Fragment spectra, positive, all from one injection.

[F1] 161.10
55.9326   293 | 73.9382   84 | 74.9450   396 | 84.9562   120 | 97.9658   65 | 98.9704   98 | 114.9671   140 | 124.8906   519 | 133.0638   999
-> Likely inorganic or metal-containing ion. This scan alone may not settle the call. Estimated probability 0.78. Retention time: 2.0 min.

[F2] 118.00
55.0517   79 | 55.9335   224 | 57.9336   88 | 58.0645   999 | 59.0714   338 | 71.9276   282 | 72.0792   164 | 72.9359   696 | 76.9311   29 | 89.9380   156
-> Likely inorganic or metal-containing ion. Estimated probability 0.80. Retention time: 2.0 min.

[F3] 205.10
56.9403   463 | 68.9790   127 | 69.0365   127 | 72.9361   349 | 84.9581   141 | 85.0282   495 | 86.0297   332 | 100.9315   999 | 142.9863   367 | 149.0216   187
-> Likely inorganic or metal-containing ion. This scan alone may not settle the call. Estimated probability 0.78. The spectrum may be mixed. Retention time: 2.0 min.

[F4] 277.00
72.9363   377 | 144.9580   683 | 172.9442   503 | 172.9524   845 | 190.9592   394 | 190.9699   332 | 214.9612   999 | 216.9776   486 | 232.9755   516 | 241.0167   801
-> Likely inorganic or metal-containing ion. This scan alone may not settle the call. Estimated probability 0.78. The spectrum may be mixed. Retention time: 2.0 min.

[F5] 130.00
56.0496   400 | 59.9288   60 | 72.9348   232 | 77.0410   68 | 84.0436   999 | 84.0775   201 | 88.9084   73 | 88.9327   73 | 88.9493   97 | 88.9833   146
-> Likely inorganic or metal-containing ion. This scan alone may not settle the call. Estimated probability 0.78. Retention time: 2.1 min.

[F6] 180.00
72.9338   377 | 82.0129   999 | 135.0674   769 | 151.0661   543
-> Likely inorganic or metal-containing ion. This scan alone may not settle the call. Estimated probability 0.78. Retention time: 2.1 min.

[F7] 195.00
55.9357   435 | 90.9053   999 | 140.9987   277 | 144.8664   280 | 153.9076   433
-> Likely inorganic or metal-containing ion. This scan alone may not settle the call. Estimated probability 0.78. Retention time: 2.1 min.

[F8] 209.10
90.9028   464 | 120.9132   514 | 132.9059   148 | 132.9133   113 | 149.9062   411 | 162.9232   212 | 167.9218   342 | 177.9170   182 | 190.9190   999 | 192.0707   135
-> Likely inorganic or metal-containing ion. Estimated probability 0.80. Retention time: 2.1 min.

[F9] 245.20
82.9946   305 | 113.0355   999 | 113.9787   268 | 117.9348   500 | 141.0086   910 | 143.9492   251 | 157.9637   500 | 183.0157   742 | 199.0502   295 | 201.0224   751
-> Likely inorganic or metal-containing ion. This scan alone may not settle the call. Estimated probability 0.78. Retention time: 2.1 min.

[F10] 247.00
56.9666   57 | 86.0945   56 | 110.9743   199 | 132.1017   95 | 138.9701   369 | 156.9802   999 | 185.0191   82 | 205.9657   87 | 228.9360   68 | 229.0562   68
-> Likely inorganic or metal-containing ion. Estimated probability 0.80. Retention time: 2.1 min.

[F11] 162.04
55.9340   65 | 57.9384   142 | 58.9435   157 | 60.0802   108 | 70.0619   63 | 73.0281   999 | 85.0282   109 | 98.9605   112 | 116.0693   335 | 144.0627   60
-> Not annotated. The spectrum may be mixed. Retention time: 2.1 min.

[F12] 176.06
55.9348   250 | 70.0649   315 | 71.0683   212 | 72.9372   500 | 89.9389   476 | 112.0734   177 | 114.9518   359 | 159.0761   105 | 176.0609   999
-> Likely inorganic or metal-containing ion. This scan alone may not settle the call. Estimated probability 0.78. Retention time: 2.1 min.

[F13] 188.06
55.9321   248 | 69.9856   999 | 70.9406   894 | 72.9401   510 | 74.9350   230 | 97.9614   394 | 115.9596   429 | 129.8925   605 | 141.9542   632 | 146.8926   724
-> Likely inorganic or metal-containing ion. This scan alone may not settle the call. Estimated probability 0.78. Retention time: 2.1 min.

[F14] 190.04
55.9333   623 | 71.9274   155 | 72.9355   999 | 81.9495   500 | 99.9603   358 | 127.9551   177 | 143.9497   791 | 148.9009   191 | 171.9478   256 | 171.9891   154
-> Likely inorganic or metal-containing ion. Estimated probability 0.80. Retention time: 2.1 min.

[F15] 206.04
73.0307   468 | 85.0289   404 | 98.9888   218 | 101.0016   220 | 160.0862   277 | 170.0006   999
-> Likely inorganic or metal-containing ion. This scan alone may not settle the call. Estimated probability 0.78. Retention time: 2.1 min.

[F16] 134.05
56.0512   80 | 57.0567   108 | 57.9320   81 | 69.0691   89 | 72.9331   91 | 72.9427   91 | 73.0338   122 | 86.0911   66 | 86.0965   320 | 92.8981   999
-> Likely inorganic or metal-containing ion. This scan alone may not settle the call. Estimated probability 0.78. The spectrum may be mixed. Retention time: 2.1 min.

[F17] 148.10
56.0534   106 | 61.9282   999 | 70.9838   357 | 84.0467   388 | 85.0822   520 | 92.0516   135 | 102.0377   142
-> Likely inorganic or metal-containing ion. This scan alone may not settle the call. Estimated probability 0.78. Retention time: 2.1 min.

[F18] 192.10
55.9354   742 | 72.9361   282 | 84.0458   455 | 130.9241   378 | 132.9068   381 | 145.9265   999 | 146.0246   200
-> Likely inorganic or metal-containing ion. This scan alone may not settle the call. Estimated probability 0.78. Retention time: 2.1 min.

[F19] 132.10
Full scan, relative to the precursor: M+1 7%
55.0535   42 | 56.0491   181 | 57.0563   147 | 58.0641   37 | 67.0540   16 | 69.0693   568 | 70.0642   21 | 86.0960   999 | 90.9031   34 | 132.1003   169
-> No annotation. Retention time: 2.1 min.

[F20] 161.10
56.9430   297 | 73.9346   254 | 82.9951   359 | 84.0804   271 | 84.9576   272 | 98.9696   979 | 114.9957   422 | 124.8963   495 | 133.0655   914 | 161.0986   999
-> Likely inorganic or metal-containing ion. This scan alone may not settle the call. Estimated probability 0.78. Retention time: 2.1 min.

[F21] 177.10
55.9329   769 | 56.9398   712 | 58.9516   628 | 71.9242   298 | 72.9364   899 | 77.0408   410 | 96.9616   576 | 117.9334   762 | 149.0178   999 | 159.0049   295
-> Likely inorganic or metal-containing ion. Estimated probability 0.80. Retention time: 2.1 min.

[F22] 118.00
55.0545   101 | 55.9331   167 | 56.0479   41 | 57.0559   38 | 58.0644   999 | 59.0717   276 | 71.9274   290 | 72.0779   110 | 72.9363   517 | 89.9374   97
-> Likely inorganic or metal-containing ion. Estimated probability 0.80. Retention time: 2.1 min.

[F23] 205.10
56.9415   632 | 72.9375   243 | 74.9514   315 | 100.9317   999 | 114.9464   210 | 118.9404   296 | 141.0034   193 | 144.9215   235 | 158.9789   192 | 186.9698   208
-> Likely inorganic or metal-containing ion. Estimated probability 0.80. Retention time: 2.1 min.

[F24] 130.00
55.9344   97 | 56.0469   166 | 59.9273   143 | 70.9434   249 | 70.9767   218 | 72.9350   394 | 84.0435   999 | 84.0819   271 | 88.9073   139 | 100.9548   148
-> Likely inorganic or metal-containing ion. This scan alone may not settle the call. Estimated probability 0.78. Retention time: 2.1 min.

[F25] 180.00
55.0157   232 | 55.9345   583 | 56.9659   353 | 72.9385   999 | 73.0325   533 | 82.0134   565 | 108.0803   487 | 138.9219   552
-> Likely inorganic or metal-containing ion. This scan alone may not settle the call. Estimated probability 0.78. Retention time: 2.1 min.

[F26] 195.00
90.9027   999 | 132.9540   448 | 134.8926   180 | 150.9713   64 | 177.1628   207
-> Likely inorganic or metal-containing ion. This scan alone may not settle the call. Estimated probability 0.78. Retention time: 2.1 min.

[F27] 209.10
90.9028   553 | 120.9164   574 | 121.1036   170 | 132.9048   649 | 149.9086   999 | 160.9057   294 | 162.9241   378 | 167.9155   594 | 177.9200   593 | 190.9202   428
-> Likely inorganic or metal-containing ion. This scan alone may not settle the call. Estimated probability 0.78. Retention time: 2.1 min.

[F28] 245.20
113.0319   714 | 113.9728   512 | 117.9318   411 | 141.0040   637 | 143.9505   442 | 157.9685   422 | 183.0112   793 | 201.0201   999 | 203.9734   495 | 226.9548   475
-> Likely inorganic or metal-containing ion. This scan alone may not settle the call. Estimated probability 0.78. Retention time: 2.1 min.

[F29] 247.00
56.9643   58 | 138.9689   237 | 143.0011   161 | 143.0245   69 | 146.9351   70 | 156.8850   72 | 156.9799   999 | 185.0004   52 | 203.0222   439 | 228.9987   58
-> Likely inorganic or metal-containing ion. This scan alone may not settle the call. Estimated probability 0.78. Retention time: 2.1 min.

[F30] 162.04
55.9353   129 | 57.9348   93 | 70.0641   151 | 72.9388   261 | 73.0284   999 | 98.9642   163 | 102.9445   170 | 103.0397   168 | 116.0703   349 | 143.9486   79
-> Unassigned. Retention time: 2.1 min.

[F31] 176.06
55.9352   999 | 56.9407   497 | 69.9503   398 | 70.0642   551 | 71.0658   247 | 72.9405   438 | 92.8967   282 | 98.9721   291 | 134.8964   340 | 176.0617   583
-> Likely inorganic or metal-containing ion. This scan alone may not settle the call. Estimated probability 0.78. Retention time: 2.1 min.

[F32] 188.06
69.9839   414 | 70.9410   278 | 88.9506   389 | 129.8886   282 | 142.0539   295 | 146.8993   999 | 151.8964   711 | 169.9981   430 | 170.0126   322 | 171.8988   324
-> Likely inorganic or metal-containing ion. This scan alone may not settle the call. Estimated probability 0.78. Retention time: 2.1 min.

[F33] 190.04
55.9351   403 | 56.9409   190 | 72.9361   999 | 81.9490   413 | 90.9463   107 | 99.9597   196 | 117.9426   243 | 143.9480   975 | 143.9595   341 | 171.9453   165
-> Likely inorganic or metal-containing ion. Estimated probability 0.80. Retention time: 2.1 min.

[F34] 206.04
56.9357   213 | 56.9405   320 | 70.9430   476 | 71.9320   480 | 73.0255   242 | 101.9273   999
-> Likely inorganic or metal-containing ion. Estimated probability 0.80. Retention time: 2.1 min.

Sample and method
Source: Mus musculus
Acquired on: ABI Sciex 5600 TripleTOF
Preparation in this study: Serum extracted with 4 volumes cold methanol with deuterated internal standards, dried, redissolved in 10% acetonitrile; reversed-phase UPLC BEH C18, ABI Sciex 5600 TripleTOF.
Material: serum
Treatment: PCB126
Genotype: wild type
Sample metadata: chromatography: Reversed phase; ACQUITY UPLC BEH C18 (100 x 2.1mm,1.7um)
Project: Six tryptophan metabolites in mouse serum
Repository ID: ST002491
